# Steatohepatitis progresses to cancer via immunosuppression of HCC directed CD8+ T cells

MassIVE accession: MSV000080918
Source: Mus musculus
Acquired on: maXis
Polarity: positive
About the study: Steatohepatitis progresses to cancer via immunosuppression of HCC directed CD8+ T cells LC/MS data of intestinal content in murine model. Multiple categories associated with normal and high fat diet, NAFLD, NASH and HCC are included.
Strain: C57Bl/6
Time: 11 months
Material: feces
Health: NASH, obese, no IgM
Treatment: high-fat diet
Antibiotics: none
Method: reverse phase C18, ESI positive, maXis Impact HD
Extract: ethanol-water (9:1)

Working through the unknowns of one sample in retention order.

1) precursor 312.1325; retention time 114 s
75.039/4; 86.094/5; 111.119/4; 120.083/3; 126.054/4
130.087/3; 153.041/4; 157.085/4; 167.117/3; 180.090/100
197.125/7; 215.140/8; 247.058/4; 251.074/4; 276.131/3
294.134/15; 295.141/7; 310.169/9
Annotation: Tentative composition C12H18N5O5+.
Peaks: m/z 180.090 C7H10N5O+
Chance of each structure for C12H17N5O5 [M+H]+: N2,N2-Dimethylguanosine, CN(C)c1nc2c(ncn2C2OC(CO)C(O)C2O)c(=O)[nH]1 0.26; something else 0.74

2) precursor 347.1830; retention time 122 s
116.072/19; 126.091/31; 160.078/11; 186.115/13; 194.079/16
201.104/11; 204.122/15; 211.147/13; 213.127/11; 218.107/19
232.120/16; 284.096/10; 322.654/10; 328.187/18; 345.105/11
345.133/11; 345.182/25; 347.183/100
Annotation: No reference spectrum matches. No confident formula. Low-mass fragments fit 116.072 C5H10NO2+.

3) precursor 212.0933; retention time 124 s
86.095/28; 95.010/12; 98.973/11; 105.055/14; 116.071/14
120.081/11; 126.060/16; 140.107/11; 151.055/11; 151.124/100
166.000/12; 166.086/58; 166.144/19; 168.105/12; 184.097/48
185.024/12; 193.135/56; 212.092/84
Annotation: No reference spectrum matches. No confident formula. Low-mass fragments fit 120.081 C8H10N+, 116.071 C5H10NO2+, 105.055 C4H9O3+.

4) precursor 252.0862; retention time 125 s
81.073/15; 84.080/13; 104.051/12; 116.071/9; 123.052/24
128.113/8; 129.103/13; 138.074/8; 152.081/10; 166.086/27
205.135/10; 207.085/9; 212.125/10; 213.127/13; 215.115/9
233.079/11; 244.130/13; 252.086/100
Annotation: Tentative composition C10H15NNaO5+. Another ion of the same compound would help confirm this.

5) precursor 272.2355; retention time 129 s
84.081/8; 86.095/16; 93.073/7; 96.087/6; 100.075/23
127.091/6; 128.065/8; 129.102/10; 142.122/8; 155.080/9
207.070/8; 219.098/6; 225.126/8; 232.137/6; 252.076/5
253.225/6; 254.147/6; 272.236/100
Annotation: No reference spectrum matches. No confident formula. Low-mass fragments fit 84.081 C5H10N+.

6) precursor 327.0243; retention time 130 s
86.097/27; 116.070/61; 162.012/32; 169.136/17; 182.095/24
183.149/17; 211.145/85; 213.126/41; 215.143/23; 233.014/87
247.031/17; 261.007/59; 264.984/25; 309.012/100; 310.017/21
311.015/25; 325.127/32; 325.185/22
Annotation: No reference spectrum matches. No confident formula. Precursor loses H2O to 309.012. Low-mass fragments fit 116.070 C5H10NO2+, 86.097 C5H12N+.

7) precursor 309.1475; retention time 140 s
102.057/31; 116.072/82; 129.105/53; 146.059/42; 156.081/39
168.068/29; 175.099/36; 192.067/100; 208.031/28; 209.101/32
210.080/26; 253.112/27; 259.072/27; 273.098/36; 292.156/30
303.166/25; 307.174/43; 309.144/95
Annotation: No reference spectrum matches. No confident formula. Low-mass fragments fit 116.072 C5H10NO2+, 102.057 C4H8NO2+.

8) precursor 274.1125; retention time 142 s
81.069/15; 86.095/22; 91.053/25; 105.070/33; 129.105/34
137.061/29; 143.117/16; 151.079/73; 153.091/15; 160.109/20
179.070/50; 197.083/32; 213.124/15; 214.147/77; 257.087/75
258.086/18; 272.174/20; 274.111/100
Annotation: Tentative composition C12H20NO4S+. This scan alone may not settle the call.
Peaks: m/z 274.111 C12H20NO4S+ precursor; m/z 257.087 C12H17O4S+ (loss of NH3); m/z 197.083 C10H13O4+ (loss of C2H7NS); m/z 179.070 C10H11O3+ (loss of C2H9NOS); m/z 153.091 C9H13O2+; m/z 151.079 C6H15O2S+; m/z 137.061 C8H9O2+; m/z 105.070 C8H9+; m/z 91.053 C7H7+; m/z 81.069 C6H9+

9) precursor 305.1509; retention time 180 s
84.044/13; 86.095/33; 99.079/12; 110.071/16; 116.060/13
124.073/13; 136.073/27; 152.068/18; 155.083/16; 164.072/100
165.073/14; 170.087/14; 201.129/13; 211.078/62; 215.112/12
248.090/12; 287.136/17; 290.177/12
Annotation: Tentative composition C16H21N2O4+.

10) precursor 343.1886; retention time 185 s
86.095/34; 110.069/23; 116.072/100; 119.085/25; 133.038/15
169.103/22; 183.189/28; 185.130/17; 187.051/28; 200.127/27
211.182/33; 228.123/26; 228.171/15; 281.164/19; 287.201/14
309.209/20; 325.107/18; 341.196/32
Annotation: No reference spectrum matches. No confident formula. Low-mass fragments fit 116.072 C5H10NO2+.

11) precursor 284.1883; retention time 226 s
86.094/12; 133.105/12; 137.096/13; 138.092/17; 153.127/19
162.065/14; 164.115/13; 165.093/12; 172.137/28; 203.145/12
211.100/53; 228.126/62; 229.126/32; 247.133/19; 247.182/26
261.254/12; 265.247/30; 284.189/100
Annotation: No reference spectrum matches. No confident formula. Precursor loses C4H8 to 228.126.

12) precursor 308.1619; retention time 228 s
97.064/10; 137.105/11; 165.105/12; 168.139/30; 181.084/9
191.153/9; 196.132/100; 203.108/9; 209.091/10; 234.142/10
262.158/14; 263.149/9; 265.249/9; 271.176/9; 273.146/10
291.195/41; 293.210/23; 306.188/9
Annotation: Tentative composition C15H22N3O4+.
Peaks: m/z 262.158 C14H20N3O2+ (loss of CH2O2); m/z 203.108 C13H15O2+; m/z 196.132 C11H18NO2+; m/z 168.139 C10H18NO+; m/z 97.064 C6H9O+
Chance of each structure for C15H21N3O4 [M+H]+: O=C(O)c1cn(CC2CCC3CNC(C(=O)O)CC3C2)cn1 0.31; O=C(O)c1cncn1CC1CCC2CNC(C(=O)O)CC2C1 0.03; something else 0.66

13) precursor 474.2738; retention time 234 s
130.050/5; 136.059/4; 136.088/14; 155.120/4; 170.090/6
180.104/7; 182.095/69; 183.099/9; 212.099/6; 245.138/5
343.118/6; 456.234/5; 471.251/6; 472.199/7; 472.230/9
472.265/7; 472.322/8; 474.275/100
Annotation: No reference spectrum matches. No confident formula. Low-mass fragments fit 155.120 C8H15N2O+.

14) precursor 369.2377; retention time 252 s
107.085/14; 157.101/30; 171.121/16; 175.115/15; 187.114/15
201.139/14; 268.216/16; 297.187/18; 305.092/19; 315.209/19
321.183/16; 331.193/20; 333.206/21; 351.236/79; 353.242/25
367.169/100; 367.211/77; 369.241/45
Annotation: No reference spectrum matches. No confident formula.

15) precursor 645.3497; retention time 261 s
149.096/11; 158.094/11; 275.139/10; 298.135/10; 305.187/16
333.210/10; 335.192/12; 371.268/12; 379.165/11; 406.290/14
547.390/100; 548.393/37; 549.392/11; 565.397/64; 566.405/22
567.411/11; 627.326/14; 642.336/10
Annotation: Tentative composition C30H53N4O9S+. This scan alone may not settle the call.
Peaks: m/z 565.397 C30H53N4O6+ (loss of SO3); m/z 547.390 C30H51N4O5+ (loss of H2O4S); m/z 305.187 C17H25N2O3+; m/z 275.139 C15H19N2O3+; m/z 158.094 C6H12N3O2+; m/z 149.096 C10H13O+

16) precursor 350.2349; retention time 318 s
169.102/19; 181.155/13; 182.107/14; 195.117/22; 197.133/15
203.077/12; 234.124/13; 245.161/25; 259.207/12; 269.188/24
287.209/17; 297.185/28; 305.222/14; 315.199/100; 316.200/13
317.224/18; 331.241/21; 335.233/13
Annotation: Tentative composition C20H32NO4+.

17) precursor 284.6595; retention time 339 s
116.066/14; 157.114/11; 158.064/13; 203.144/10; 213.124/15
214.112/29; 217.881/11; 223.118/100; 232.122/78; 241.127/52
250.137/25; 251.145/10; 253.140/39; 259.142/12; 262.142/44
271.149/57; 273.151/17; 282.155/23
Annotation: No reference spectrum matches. No confident formula.

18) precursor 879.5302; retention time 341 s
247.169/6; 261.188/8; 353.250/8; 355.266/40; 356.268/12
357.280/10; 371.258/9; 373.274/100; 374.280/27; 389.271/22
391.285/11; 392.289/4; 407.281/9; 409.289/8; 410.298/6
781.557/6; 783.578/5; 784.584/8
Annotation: Tentative composition C48H79O12S+. This scan alone may not settle the call.
Peaks: m/z 783.578 C48H79O8+ (loss of O4S); m/z 781.557 C48H77O8+ (loss of H2O4S); m/z 409.289 C31H37+; m/z 391.285 C24H39O4+; m/z 373.274 C24H37O3+; m/z 371.258 C24H35O3+; m/z 357.280 C24H37O2+; m/z 247.169 C16H23O2+

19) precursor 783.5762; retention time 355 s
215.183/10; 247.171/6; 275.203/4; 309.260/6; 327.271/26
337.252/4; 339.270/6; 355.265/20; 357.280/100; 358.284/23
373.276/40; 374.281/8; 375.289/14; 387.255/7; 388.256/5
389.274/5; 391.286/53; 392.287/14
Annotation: Tentative composition C48H79O8+.
Peaks: m/z 391.286 C24H39O4+; m/z 387.255 C24H35O4+; m/z 375.289 C24H39O3+; m/z 373.276 C24H37O3+; m/z 357.280 C24H37O2+; m/z 355.265 C24H35O2+; m/z 339.270 C24H35O+; m/z 337.252 C24H33O+; m/z 327.271 C23H35O+; m/z 309.260 C23H33+; m/z 275.203 C18H27O2+; m/z 247.171 C16H23O2+
Chance of each structure for C48H78O8 [M+H]+: CC(CCC(=O)OC1CCC2(C)C(C1)CC(O)C1C2CC(O)C2(C)C(C(C)CCC(=O)O)CCC12)C1CCC2C3CCC4CC(O)CCC4(C)C3CC(O)C12C 0.29; CC(CCC(=O)O)C1CCC2C3C(O)CC4CC(OC(=O)CCC(C)C5CCC6C7C(O)CC8CC(O)CCC8(C)C7CC(O)C56C)CCC4(C)C3CCC12C 0.14; CC(CCC(=O)OC1CCC2(C)C(C1)CC(O)C1C2CC(O)C2(C)C(C(C)CCC(=O)O)CCC12)C1CCC2C3C(O)CC4CC(O)CCC4(C)C3CCC12C 0.04; something else 0.53

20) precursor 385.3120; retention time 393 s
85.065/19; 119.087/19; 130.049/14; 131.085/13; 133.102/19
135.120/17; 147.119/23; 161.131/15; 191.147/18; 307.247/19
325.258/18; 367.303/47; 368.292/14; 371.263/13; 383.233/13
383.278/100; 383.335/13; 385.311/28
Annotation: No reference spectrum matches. No confident formula. Precursor loses H2O to 367.303. Low-mass fragments fit 133.102 C10H13+, 119.087 C9H11+.

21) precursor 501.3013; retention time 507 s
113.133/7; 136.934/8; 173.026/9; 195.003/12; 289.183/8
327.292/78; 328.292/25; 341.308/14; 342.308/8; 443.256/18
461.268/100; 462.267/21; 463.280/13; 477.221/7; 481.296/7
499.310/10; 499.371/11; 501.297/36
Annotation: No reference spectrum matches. No confident formula. Low-mass fragments fit 113.133 C8H17+.

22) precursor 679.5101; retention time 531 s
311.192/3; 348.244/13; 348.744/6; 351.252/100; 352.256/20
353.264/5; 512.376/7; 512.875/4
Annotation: Likely the lipid MG 16:1 (C19H36O4, [2M+Na]+). Another ion of the same compound would help confirm this.
Peaks: m/z 353.264 C19H38NaO4+

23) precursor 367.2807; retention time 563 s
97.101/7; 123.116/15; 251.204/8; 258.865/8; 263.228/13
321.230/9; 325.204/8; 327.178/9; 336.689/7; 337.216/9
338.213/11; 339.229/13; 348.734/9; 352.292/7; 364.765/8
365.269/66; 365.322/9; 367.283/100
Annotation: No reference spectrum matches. No confident formula. Low-mass fragments fit 97.101 C7H13+.

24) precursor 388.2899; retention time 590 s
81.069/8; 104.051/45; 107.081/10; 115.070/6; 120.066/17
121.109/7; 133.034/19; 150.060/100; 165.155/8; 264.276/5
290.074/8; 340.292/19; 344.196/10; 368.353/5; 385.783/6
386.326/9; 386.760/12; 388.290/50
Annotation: Likely Met-C16:0, CCCCCCCCCCCCCCCC(=O)NC(CCSC)C(=O)O or a close isomer (C21H41NO3S, [M+H]+). Likely class: Carboxylic acids and derivatives.
Peaks: m/z 388.290 C21H42NO3S+ precursor; m/z 150.060 C5H12NO2S+; m/z 133.034 C5H9O2S+; m/z 120.066 C4H10NO3+; m/z 104.051 C7H6N+; m/z 81.069 C6H9+
Chance of each structure for C21H41NO3S [M+H]+: Met-C16:0, CCCCCCCCCCCCCCCC(=O)NC(CCSC)C(=O)O 0.43; something else 0.57

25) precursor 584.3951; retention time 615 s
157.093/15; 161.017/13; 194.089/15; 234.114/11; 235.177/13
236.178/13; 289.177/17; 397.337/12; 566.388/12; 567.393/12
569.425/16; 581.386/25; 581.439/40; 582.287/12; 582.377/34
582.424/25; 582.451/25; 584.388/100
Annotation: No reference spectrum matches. No confident formula. Precursor loses H2O to 566.388.

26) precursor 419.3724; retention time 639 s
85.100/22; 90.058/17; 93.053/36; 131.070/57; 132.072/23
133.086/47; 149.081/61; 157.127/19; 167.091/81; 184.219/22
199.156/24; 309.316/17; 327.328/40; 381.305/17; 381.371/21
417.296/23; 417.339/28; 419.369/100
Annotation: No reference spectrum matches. No confident formula.

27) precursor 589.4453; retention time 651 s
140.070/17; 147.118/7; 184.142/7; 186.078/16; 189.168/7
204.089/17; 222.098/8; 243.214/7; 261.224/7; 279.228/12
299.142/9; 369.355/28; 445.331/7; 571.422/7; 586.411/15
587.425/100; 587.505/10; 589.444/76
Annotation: Tentative composition C30H64NNaO6P+. The selected precursor is its M+1 isotope peak.
